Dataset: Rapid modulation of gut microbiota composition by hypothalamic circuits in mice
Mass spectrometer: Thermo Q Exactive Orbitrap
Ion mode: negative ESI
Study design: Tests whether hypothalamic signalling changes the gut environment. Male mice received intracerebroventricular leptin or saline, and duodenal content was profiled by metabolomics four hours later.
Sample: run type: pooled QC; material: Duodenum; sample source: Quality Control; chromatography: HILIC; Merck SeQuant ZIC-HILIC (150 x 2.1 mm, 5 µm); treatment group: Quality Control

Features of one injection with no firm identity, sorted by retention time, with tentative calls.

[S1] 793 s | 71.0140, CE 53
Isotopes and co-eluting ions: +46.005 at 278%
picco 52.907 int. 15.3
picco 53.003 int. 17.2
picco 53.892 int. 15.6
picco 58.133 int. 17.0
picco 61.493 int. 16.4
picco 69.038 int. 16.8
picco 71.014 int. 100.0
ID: Best ion formula, uncertain: C3H3O2-.

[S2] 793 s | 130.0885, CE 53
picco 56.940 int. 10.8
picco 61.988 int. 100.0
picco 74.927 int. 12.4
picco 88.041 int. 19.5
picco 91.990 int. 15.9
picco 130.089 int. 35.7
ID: Fragments with one fitting formula: 88.041 C3H6NO2-. No formula scored well. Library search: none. The spectrum may be mixed.

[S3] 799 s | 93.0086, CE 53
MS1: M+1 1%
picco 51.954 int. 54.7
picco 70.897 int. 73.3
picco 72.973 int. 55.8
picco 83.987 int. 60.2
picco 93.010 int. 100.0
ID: Reads as inorganic or metal-containing ion. (p = 0.65)

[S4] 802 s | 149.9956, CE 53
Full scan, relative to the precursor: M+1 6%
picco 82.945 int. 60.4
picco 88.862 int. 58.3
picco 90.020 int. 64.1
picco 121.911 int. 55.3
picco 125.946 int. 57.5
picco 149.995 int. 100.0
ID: Reads as inorganic or metal-containing ion. (p = 0.65)

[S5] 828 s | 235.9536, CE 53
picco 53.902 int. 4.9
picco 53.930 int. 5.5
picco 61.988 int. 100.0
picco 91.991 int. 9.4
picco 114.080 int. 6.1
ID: Ranked ion formulas (unconfirmed): C5H3ClN3O4S- (score 0.12, explains 65%). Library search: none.

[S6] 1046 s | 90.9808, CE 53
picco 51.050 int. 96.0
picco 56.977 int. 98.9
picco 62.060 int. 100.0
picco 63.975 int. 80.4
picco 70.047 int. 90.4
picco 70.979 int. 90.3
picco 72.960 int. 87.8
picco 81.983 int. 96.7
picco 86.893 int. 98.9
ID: Reads as inorganic or metal-containing ion. (p = 0.65) The spectrum may be mixed.

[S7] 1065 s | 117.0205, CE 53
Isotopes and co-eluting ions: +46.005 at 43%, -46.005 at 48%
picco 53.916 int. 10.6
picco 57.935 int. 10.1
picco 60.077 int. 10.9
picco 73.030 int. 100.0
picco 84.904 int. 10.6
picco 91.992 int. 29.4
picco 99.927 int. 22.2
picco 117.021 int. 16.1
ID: Losses from the precursor: CO2 to 73.030. Fragments with one fitting formula: 73.030 C3H5O2-. No formula scored well. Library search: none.

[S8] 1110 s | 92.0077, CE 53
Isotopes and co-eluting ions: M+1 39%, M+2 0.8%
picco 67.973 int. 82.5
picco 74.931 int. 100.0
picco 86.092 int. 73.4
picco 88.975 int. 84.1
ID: Reads as inorganic or metal-containing ion. (p = 0.65)

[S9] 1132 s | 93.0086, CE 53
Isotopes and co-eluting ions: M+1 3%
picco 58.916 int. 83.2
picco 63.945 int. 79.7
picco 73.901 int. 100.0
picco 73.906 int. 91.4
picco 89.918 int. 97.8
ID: Reads as inorganic or metal-containing ion. (p = 0.65)

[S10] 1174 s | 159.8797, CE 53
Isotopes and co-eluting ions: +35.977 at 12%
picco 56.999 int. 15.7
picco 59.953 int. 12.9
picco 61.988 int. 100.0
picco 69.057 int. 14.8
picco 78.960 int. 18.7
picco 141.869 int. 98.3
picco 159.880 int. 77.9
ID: Losses from the precursor: H2O to 141.869. No formula scored well. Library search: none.

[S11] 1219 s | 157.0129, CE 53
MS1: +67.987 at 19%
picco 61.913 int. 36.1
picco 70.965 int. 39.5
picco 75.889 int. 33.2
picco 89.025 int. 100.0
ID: Reads as inorganic or metal-containing ion. (p = 0.65)

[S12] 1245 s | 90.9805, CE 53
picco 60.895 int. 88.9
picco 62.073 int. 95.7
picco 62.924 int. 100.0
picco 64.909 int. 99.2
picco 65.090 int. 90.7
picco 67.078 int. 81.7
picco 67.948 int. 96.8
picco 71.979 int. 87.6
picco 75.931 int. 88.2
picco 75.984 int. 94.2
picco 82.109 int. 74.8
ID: Reads as inorganic or metal-containing ion. (p = 0.65) The spectrum may be mixed.

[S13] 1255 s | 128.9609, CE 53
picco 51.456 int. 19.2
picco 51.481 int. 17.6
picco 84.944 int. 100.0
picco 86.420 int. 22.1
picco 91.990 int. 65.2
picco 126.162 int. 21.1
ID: Reads as inorganic or metal-containing ion. A better scan would help confirm this. (p = 0.78) The spectrum may be mixed.

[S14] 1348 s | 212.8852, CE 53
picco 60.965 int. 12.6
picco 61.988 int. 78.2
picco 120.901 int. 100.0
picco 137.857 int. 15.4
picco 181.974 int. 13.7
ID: Reads as inorganic or metal-containing ion. (p = 0.65)

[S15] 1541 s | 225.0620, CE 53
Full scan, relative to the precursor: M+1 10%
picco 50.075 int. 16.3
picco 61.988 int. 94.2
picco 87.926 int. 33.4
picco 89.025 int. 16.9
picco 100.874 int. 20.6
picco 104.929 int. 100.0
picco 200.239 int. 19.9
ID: Best ion formula, uncertain: C7H13O8-. Another ion of the same compound would help confirm this. Much of the strong signal is not assigned to this ion.

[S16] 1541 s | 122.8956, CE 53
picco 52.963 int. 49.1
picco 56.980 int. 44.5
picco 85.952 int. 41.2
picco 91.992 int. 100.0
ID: Reads as inorganic or metal-containing ion. (p = 0.65)

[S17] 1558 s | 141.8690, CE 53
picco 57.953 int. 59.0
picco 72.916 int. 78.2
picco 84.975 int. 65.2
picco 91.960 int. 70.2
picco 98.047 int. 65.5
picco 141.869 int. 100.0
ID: Reads as inorganic or metal-containing ion. (p = 0.65)

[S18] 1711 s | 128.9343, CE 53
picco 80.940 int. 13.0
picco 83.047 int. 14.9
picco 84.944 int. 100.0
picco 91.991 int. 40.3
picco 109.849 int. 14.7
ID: Reads as inorganic or metal-containing ion. (p = 0.65) The spectrum may be mixed.

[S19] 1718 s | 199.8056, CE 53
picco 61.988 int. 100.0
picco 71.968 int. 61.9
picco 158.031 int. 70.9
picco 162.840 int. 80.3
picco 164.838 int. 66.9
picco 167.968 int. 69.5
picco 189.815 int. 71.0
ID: Reads as inorganic or metal-containing ion. (p = 0.65)

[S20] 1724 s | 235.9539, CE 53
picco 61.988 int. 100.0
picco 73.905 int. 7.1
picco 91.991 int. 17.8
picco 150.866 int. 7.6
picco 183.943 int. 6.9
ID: Ranked ion formulas (unconfirmed): C5H3ClN3O4S- (score 0.12, explains 64%). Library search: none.

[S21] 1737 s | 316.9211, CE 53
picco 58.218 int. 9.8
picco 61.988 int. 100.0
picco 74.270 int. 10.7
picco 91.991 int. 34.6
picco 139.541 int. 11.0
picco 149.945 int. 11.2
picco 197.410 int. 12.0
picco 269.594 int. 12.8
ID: Best ion formula, uncertain: C7H8ClO6P2S-. Much of the strong signal is not assigned to this ion.

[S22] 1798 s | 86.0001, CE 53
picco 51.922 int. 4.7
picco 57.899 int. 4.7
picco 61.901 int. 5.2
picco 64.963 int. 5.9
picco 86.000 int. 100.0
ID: Reads as inorganic or metal-containing ion. (p = 0.65)

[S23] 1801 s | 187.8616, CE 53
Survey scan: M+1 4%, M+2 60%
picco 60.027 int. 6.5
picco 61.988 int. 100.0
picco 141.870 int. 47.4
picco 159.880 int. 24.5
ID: Reads as inorganic or metal-containing ion. (p = 0.80)

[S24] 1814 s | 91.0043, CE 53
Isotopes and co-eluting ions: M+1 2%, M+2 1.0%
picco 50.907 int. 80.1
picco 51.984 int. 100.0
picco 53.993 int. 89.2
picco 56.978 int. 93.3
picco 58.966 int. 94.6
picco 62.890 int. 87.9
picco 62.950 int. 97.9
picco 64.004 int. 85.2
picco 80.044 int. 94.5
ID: Reads as inorganic or metal-containing ion. (p = 0.65)

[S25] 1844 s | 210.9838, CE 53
picco 68.996 int. 64.2 <CF3->
picco 91.992 int. 100.0
picco 113.929 int. 46.3
picco 167.150 int. 51.8
ID: Best ion formula, uncertain: C4HF6O3-. Another ion of the same compound would help confirm this. (p = 0.57)

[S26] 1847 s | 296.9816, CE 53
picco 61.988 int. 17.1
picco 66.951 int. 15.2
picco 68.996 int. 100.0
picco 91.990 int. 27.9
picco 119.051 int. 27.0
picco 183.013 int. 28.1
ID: Best ion formula, uncertain: C5H4F6NaO6-. Another ion of the same compound would help confirm this.

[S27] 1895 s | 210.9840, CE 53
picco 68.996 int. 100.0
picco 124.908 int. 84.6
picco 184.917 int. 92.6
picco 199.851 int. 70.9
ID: Reads as inorganic or metal-containing ion. (p = 0.65)
